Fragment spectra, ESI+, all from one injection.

{"spectrum": "F1", "precursor_mz": 372.1503, "precursor_charge": "1+", "masses": [75.044, 83.049, 85.029, 87.044, 95.013, 97.028, 99.044, 101.060, 111.044, 113.024, 127.039, 129.055, 141.018, 145.050, 147.065, 155.034, 159.029, 159.065, 173.045, 177.076, 213.040, 287.076, 305.087], "heights": [84, 24, 41, 14, 4, 10, 10, 7, 27, 6, 11, 20, 100, 8, 10, 19, 10, 10, 8, 9, 6, 5, 4], "annotation": ["C3H7O2+", "C5H7O+", "C4H5O2+", "C4H7O2+", "C5H3O2+", "C5H5O2+", "C5H7O2+", "C5H9O2+", "C6H7O2+", "C5H5O3+", "C6H7O3+", "C6H9O3+", "C6H5O4+", "C6H9O4+", "C6H11O4+", "C7H7O4+", "C6H7O5+", "C7H11O4+", "C7H9O5+", "C7H13O5+", "", "C12H15O8+ loss of CH11NO3", "C12H17O9+ loss of CH9NO2"]}
Call: [M+NH4]+ of C13H22O11; a weak lead is COC1OC(C(=O)O)C(OC2OC(C)C(O)C(O)C2O)C(O)C1O or something close to it. Likely class: Organooxygen compounds. (p = 0.51). RT = 1.2 min

{"spectrum": "F2", "precursor_mz": 212.1129, "precursor_charge": "1+", "masses": [85.029, 87.044, 91.039, 97.029, 99.044, 109.029, 127.039, 145.050, 159.065, 163.060, 177.076], "heights": [100, 12, 58, 42, 10, 5, 55, 76, 8, 59, 5], "annotation": ["C4H5O2+", "C4H7O2+", "C3H7O3+", "C5H5O2+", "C5H7O2+", "C6H5O2+", "C6H7O3+ loss of CH11NO3", "C6H9O4+ loss of CH9NO2", "C7H11O4+ loss of 2 H2O + NH3", "C6H11O5+ loss of CH7NO", "C7H13O5+ loss of H2O + NH3"]}
Call: [M+NH4]+ of C7H14O6; a weak lead is Methyl beta-galactoside, COC1OC(CO)C(O)C(O)C1O or something close to it. Likely class: Organooxygen compounds. (p = 0.51). RT = 0.8 min.
Structure candidates for C7H14O6 [M+NH4]+, most likely first: Methyl beta-galactoside, COC1OC(CO)C(O)C(O)C1O (51%) | 1-(5-hydroxy-4-methoxy-1,3-dioxan-2-yl)ethane-1,2-diol, COC1OC(C(O)CO)OCC1O (11%) | something else (38%)

{"spectrum": "F3", "precursor_mz": 240.1442, "precursor_charge": "1+", "masses": [85.029, 85.065, 87.044, 89.060, 95.049, 97.029, 99.044, 101.023, 101.060, 103.039, 109.028, 111.044, 113.023, 113.060, 115.039, 117.055, 119.034, 123.044, 127.039, 131.034, 133.050, 141.018, 141.055, 145.050, 155.034, 159.066, 169.013, 169.050, 173.045, 173.081, 187.060, 191.055, 205.070, 208.061, 222.076, 222.149], "heights": [47, 9, 24, 8, 28, 24, 25, 10, 11, 15, 8, 14, 51, 21, 18, 11, 15, 9, 47, 14, 7, 16, 19, 13, 100, 12, 18, 47, 51, 11, 27, 28, 28, 24, 18, 15], "annotation": ["C4H5O2+", "C5H9O+", "C4H7O2+", "C4H9O2+", "C6H7O+", "C5H5O2+", "C5H7O2+", "C4H5O3+", "C5H9O2+", "C4H7O3+", "C6H5O2+", "C6H7O2+", "C5H5O3+", "C6H9O2+", "C5H7O3+", "C5H9O3+", "C4H7O4+", "C7H7O2+", "C6H7O3+", "C5H7O4+", "", "", "C7H9O3+ loss of C2H13NO3", "C6H9O4+ loss of C3H13NO2", "", "C7H11O4+ loss of C2H11NO2", "", "", "", "C8H13O4+ loss of CH9NO2", "", "", "", "", "", ""]}
Call: Best ion formula, uncertain: C9H22NO6+. The call may need more than this one scan. (p = 0.68). RT = 0.9 min.
Structure candidates for C9H18O6 [M+NH4]+, most likely first: 2-(hydroxymethyl)-6-propan-2-yloxyoxane-3,4,5-triol, CC(C)OC1OC(CO)C(O)C(O)C1O (24%) | 2-(hydroxymethyl)-6-propoxyoxane-3,4,5-triol, CCCOC1OC(CO)C(O)C(O)C1O (14%) | something else (62%)

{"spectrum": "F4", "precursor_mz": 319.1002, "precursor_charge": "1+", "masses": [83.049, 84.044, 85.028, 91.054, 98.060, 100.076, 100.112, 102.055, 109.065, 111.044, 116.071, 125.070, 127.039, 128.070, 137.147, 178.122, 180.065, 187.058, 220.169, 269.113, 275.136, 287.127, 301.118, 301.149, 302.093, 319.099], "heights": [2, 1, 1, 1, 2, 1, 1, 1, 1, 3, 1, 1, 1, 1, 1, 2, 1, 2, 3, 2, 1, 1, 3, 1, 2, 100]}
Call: The ion is C11H20NaO9+. This ion alone may not settle the call. RT = 1.2 min

{"spectrum": "F5", "precursor_mz": 250.1285, "precursor_charge": "1+", "masses": [84.045, 96.044, 97.028, 98.060, 104.071, 126.055, 138.055, 158.081, 168.066, 200.092, 218.102], "heights": [8, 9, 11, 6, 6, 27, 100, 4, 25, 5, 11], "annotation": ["C4H6NO+", "C5H6NO+", "C5H5O2+", "C5H8NO+", "C4H10NO2+", "C6H8NO2+", "C7H8NO2+", "C7H12NO3+ loss of C3H8O3", "C8H10NO3+ loss of C2H10O3", "C9H14NO4+ loss of CH6O2", "C9H16NO5+ loss of CH4O"]}
Call: [M+H]+ of C10H19NO6; a weak lead is COC1OC(CO)C(OC)C(O)C1NC(C)=O or something close to it. Likely class: Organooxygen compounds. (p = 0.50). RT = 1.0 min

{"spectrum": "F6", "precursor_mz": 342.1759, "precursor_charge": "1+", "masses": [75.044, 83.049, 85.029, 85.065, 87.044, 91.039, 95.049, 97.029, 99.044, 101.060, 111.044, 113.023, 113.060, 115.039, 125.023, 125.060, 127.039, 129.055, 131.070, 139.039, 143.034, 143.070, 145.050, 151.040, 155.034, 161.081, 163.060, 169.050, 179.034, 225.040, 239.055, 257.066, 289.092, 293.087, 324.147, 325.102], "heights": [18, 24, 100, 10, 46, 8, 9, 26, 43, 16, 42, 11, 23, 10, 8, 10, 31, 29, 8, 14, 8, 21, 38, 8, 18, 16, 20, 38, 8, 18, 16, 11, 16, 10, 7, 8], "annotation": ["C3H7O2+", "C5H7O+", "C4H5O2+", "C5H9O+", "C4H7O2+", "C3H7O3+", "C6H7O+", "C5H5O2+", "C5H7O2+", "C5H9O2+", "C6H7O2+", "C5H5O3+", "C6H9O2+", "C5H7O3+", "C6H5O3+", "C7H9O2+", "C6H7O3+", "C6H9O3+", "C6H11O3+", "C7H7O3+", "C6H7O4+", "C7H11O3+", "C6H9O4+", "C8H7O3+", "C7H7O4+", "C7H13O4+", "C6H11O5+", "C8H9O4+", "C9H7O4+", "", "", "", "", "", "", ""]}
Call: C13H28NO9+; most likely C13H24O9 as [M+NH4]+. No structure assigned. Likely class: Organooxygen compounds. (p = 0.90). RT = 1.2 min

{"spectrum": "F7", "precursor_mz": 314.1446, "precursor_charge": "1+", "masses": [81.034, 85.029, 87.045, 95.013, 95.050, 97.029, 99.044, 103.039, 111.044, 115.039, 117.055, 123.045, 126.056, 127.039, 133.050, 137.024, 138.055, 139.039, 143.035, 151.039, 157.050, 165.056, 167.034, 169.050, 179.035, 185.045, 187.061, 197.045, 199.060, 211.060, 229.071, 247.081, 265.092, 265.120, 297.108], "heights": [9, 38, 6, 6, 5, 50, 5, 23, 5, 52, 5, 7, 4, 100, 33, 5, 11, 28, 4, 20, 10, 4, 5, 18, 6, 6, 8, 5, 23, 24, 99, 19, 73, 4, 4], "annotation": ["C5H5O+", "C4H5O2+", "C4H7O2+", "C5H3O2+", "C6H7O+", "C5H5O2+", "C5H7O2+", "C4H7O3+", "C6H7O2+", "C5H7O3+", "C5H9O3+", "C7H7O2+", "", "C6H7O3+", "C5H9O4+", "C7H5O3+", "", "C7H7O3+", "C6H7O4+", "C8H7O3+", "C7H9O4+", "", "C8H7O4+", "C8H9O4+", "", "C8H9O5+", "", "C9H9O5+", "C9H11O5+", "C10H11O5+", "C10H13O6+ loss of CH11NO3", "C10H15O7+ loss of CH9NO2", "C10H17O8+ loss of CH7NO", "", ""]}
Call: [M+NH4]+ of C11H20O9; a weak lead is COC(=O)C1(OC)CC(O)C(O)C(C(O)C(O)CO)O1 or something close to it. Likely class: Organooxygen compounds. (p = 0.50). RT = 1.2 min.
Structure candidates for C11H20O9 [M+NH4]+, most likely first: COC(=O)C1(OC)CC(O)C(O)C(C(O)C(O)CO)O1 (20%) | something else (80%)

{"spectrum": "F8", "precursor_mz": 246.0974, "precursor_charge": "1+", "masses": [94.065, 98.060, 100.076, 116.071, 122.060, 124.076, 125.060, 126.055, 136.076, 138.055, 140.071, 146.081, 150.055, 152.071, 154.050, 154.086, 164.071, 168.065, 169.073, 170.081, 172.060, 180.065, 182.081, 196.060, 198.076, 200.092, 210.076, 228.087, 231.074, 246.097], "heights": [2, 1, 1, 1, 4, 3, 2, 1, 5, 1, 3, 6, 2, 16, 1, 7, 3, 4, 2, 1, 4, 2, 7, 2, 5, 28, 10, 3, 2, 100], "annotation": ["C6H8N+", "C5H8NO+", "C5H10NO+", "C5H10NO2+", "C7H8NO+", "C7H10NO+", "C7H9O2+", "C6H8NO2+", "C8H10NO+", "C7H8NO2+", "C7H10NO2+", "C6H12NO3+", "C8H8NO2+ loss of C2H8O4", "C8H10NO2+ loss of C2H6O4", "C7H8NO3+ loss of C3H8O3", "C8H12NO2+ loss of C2H4O4", "C9H10NO2+ loss of CH6O4", "C8H10NO3+ loss of C2H6O3", "", "C8H12NO3+ loss of C2H4O3", "C7H10NO4+ loss of C3H6O2", "C9H10NO3+ loss of CH6O3", "C9H12NO3+ loss of CH2O2 + H2O", "C9H10NO4+ loss of CH6O2", "C9H12NO4+ loss of CH4O2", "C9H14NO4+ loss of CH2O2", "C10H12NO4+ loss of 2 H2O", "C10H14NO5+ loss of H2O", "", "C10H16NO6+ precursor"]}
Call: [M+H]+ of C10H15NO6; best candidate, uncertain: Mycosporine glycine, COC1=C(NCC(=O)O)CC(O)(CO)CC1=O. Likely class: Carboxylic acids and derivatives. (p = 0.53). RT = 1.0 min.
Structure candidates for C10H15NO6 [M+H]+, most likely first: Mycosporine glycine, COC1=C(NCC(=O)O)CC(O)(CO)CC1=O (53%) | something else (47%)

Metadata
Source given for the study: environmental samples
Study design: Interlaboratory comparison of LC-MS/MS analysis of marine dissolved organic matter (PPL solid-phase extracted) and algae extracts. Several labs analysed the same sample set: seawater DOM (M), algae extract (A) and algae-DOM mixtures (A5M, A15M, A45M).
Extract: PPL solid-phase extraction
Material: algae extract 15% in marine DOM
Method: laboratory 1
Dataset: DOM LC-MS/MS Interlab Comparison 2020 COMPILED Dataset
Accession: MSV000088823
